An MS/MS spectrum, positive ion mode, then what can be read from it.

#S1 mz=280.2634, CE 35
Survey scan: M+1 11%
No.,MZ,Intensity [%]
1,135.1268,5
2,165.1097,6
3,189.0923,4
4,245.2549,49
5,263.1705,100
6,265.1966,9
Ion formula C18H34NO+; adduct and structure open. This scan alone may not settle the call. Some main peaks are unassigned, so the spectrum may be mixed. Eluted at 6078 s.

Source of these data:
Listed for the study as a whole: Petroselinum crispum, blank sample
MS platform: LTQ-FT (Thermo Fisher Scientific)
Sample metadata: organism: Petroselinum crispum; treatment: greenhouse grown, 34S labeled; tissue: shoot
Title: LC-MS analysis of parsley
